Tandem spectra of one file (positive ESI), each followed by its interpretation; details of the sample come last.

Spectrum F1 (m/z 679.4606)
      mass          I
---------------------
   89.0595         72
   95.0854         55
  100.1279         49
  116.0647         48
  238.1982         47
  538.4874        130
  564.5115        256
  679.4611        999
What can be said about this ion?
Ion formula probably C33H68NaO12+. This ion alone may not settle the call. Retention time: 625 s.

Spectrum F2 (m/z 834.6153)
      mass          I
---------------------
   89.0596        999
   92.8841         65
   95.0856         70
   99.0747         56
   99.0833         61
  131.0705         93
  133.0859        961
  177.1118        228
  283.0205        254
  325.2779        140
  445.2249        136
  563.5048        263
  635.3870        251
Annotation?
Fragments with one fitting formula: 131.0705 C6H11O3+, 95.0856 C7H11+, 89.0596 C4H9O2+. Commonly read as 89.0596 (polyethylene glycol unit), though other structures fit. No formula scored well. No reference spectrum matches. Retention time: 607 s.

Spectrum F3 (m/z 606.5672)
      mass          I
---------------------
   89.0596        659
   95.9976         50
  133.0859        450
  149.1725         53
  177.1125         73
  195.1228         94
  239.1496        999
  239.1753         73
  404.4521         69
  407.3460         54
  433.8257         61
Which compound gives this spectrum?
Ion formula probably C35H76NO6+. Retention time: 626 s.
Candidates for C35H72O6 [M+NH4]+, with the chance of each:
- CCCCCCCCCCCCCCCCCCCCCCCCCOCCOCCOCCOCCOCCO (in silico) 0.17
- none of these 0.83
Assigned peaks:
- 195.1228 = C8H19O5+
- 239.1496 = C10H23O6+

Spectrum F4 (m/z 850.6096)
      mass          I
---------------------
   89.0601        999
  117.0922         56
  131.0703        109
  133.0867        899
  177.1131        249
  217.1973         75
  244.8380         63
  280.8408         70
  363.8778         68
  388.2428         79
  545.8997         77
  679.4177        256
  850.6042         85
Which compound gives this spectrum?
Fragments with one fitting formula: 131.0703 C6H11O3+, 89.0601 C4H9O2+. Commonly read as 89.0601 (polyethylene glycol unit), though other structures fit. No formula scored well. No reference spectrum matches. Retention time: 621 s.

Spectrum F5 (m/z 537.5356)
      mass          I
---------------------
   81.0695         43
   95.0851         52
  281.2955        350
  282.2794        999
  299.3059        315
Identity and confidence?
[M+H]+ of C34H68N2O2; probably N-[2-(hexadecanoylamino)ethyl]hexadecanamide, CCCCCCCCCCCCCCCC(=O)NCCNC(=O)CCCCCCCCCCCCCCC or a near isomer. Retention time: 625 s.
Candidates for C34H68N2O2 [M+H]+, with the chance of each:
- N-[2-(hexadecanoylamino)ethyl]hexadecanamide, CCCCCCCCCCCCCCCC(=O)NCCNC(=O)CCCCCCCCCCCCCCC 0.72
- 2-hexyl-N-[2-(2-hexyldecanoylamino)ethyl]decanamide, CCCCCCCCC(CCCCCC)C(=O)NCCNC(=O)C(CCCCCC)CCCCCCCC 0.04
- none of these 0.24
Assigned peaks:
- 81.0695 = C6H9+
- 95.0851 = C7H11+
- 281.2955 = C18H37N2+
- 282.2794 = C18H36NO+
- 299.3059 = C18H39N2O+

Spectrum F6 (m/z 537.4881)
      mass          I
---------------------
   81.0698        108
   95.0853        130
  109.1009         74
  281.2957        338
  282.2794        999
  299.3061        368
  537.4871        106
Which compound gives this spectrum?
Fragments with one fitting formula: 109.1009 C8H13+, 95.0853 C7H11+, 81.0698 C6H9+. No formula scored well. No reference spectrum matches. Retention time: 611 s.

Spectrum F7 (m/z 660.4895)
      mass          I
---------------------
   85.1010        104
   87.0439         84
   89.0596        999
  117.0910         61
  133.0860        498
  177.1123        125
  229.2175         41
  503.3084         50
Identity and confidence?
[M+NH4]+ of C32H66O12; a weak lead is CCCCCCCCCCOCCOCCOCCOCCOCCOCCOCCOCCOCCOCCOCCO or something close to it. Retention time: 612 s.
Candidates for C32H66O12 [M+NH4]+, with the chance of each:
- CCCCCCCCCCOCCOCCOCCOCCOCCOCCOCCOCCOCCOCCOCCO 0.58
- none of these 0.42
Assigned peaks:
- 85.1010 = C6H13+
- 87.0439 = C4H7O2+
- 89.0596 = C4H9O2+
- 117.0910 = C6H13O2+

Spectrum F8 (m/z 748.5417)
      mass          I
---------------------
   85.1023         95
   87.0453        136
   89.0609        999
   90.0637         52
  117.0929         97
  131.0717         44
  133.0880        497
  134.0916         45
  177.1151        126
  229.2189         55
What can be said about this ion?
Ion formula probably C36H78NO14+. Retention time: 610 s.

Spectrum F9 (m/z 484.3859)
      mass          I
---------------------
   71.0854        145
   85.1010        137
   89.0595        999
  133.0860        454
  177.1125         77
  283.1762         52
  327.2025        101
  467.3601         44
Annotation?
[M+NH4]+ of C24H50O8; a weak lead is CCCCCCCCCCOCCOCCOCCOCCOCCOCCOCCO or something close to it. Class: Organooxygen compounds. Retention time: 614 s.
Candidates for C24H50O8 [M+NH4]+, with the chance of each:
- CCCCCCCCCCOCCOCCOCCOCCOCCOCCOCCO 0.67
- none of these 0.33
Assigned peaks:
- 71.0854 = C5H11+
- 85.1010 = C6H13+
- 89.0595 = C4H9O2+

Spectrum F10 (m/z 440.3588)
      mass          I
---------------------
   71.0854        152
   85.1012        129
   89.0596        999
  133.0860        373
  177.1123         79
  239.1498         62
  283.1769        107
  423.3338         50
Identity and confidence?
[M+NH4]+ of C22H46O7; a weak lead is CCCCCCCCCCOCCOCCOCCOCCOCCOCCO or something close to it. Class: Organooxygen compounds. Retention time: 615 s.
Candidates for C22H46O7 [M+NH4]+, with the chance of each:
- CCCCCCCCCCOCCOCCOCCOCCOCCOCCO 0.63
- CC(C)CCCCCCCOCCOCCOCCOCCOCCOCCO 0.06
- none of these 0.31
Assigned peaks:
- 71.0854 = C5H11+
- 85.1012 = C6H13+
- 89.0596 = C4H9O2+

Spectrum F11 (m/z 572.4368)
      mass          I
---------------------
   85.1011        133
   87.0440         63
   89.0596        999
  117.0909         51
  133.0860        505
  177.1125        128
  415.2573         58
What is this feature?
[M+NH4]+ of C28H58O10; a weak lead is CCCCCCCCCCOCCOCCOCCOCCOCCOCCOCCOCCOCCO or something close to it. Retention time: 613 s.
Candidates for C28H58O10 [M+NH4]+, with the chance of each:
- CCCCCCCCCCOCCOCCOCCOCCOCCOCCOCCOCCOCCO 0.52
- CC(C)CCCCCCCOCCOCCOCCOCCOCCOCCOCCOCCOCCO 0.04
- none of these 0.44
Assigned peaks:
- 85.1011 = C6H13+
- 87.0440 = C4H7O2+
- 89.0596 = C4H9O2+
- 117.0909 = C6H13O2+

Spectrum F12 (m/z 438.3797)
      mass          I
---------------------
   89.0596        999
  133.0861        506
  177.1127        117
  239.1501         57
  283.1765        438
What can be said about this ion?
Likely formula C23H48O6 ([M+NH4]+, ion C23H52NO6+). Retention time: 606 s.
Candidates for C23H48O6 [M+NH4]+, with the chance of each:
- 2-[2-[2-[2-(2-tridecoxyethoxy)ethoxy]ethoxy]ethoxy]ethanol, CCCCCCCCCCCCCOCCOCCOCCOCCOCCO 0.13
- CCCCCCCCCCCC(C)OCCOCCOCCOCCOCCO (in silico) 0.08
- CCCCCCCC(CCCCC)OCCOCCOCCOCCOCCO 0.03
- none of these 0.76

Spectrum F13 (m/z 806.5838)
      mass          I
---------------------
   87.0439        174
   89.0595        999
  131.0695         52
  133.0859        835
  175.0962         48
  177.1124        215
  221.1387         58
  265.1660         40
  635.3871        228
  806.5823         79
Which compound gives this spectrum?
Likely formula C39H80O15 ([M+NH4]+, ion C39H84NO15+). Retention time: 622 s.
Candidates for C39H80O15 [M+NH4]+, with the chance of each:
- CCCCCCCCCCCOCCOCCOCCOCCOCCOCCOCCOCCOCCOCCOCCOCCOCCOCCO 0.30
- none of these 0.70
Assigned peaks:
- 87.0439 = C4H7O2+
- 89.0595 = C4H9O2+
- 131.0695 = C6H11O3+
- 175.0962 = C8H15O4+
- 221.1387 = C10H21O5+
- 806.5823 = precursor

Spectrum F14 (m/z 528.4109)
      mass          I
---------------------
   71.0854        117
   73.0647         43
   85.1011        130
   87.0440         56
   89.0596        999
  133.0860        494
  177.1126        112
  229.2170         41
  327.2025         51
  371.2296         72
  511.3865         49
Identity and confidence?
[M+NH4]+ of C26H54O9; probably CCCCCCCCCCOCCOCCOCCOCCOCCOCCOCCOCCO or a near isomer. Retention time: 614 s.
Candidates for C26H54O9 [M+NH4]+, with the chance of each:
- CCCCCCCCCCOCCOCCOCCOCCOCCOCCOCCOCCO 0.70
- none of these 0.30
Assigned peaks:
- 71.0854 = C5H11+
- 73.0647 = C4H9O+
- 85.1011 = C6H13+
- 87.0440 = C4H7O2+
- 89.0596 = C4H9O2+
- 327.2025 = C14H31O8+

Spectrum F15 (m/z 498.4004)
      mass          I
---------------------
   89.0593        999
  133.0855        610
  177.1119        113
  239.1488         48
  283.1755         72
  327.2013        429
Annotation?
[M+NH4]+ of C25H52O8; a weak lead is CCCCCCCCCCCOCCOCCOCCOCCOCCOCCOCCO or something close to it. Retention time: 628 s.
Candidates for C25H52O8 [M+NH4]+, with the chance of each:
- CCCCCCCCCCCOCCOCCOCCOCCOCCOCCOCCO 0.53
- none of these 0.47
Assigned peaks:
- 89.0593 = C4H9O2+
- 239.1488 = C10H23O6+
- 283.1755 = C12H27O7+
- 327.2013 = C14H31O8+

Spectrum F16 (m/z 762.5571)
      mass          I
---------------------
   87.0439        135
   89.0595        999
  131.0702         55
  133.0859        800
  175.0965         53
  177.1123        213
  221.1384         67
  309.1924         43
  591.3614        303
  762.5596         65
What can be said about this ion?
Ion formula probably C37H80NO14+. Retention time: 624 s.
Candidates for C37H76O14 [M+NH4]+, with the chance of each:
- CCCCCCCCCCCOCCOCCOCCOCCOCCOCCOCCOCCOCCOCCOCCOCCOCCO 0.49
- none of these 0.51
Assigned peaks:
- 87.0439 = C4H7O2+
- 89.0595 = C4H9O2+
- 131.0702 = C6H11O3+
- 175.0965 = C8H15O4+
- 221.1384 = C10H21O5+
- 762.5596 = precursor

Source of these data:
Acquired on: Orbitrap ID-X
This injection: method: Orbitrap ID-X LC-MS/MS; run type: blank
Study: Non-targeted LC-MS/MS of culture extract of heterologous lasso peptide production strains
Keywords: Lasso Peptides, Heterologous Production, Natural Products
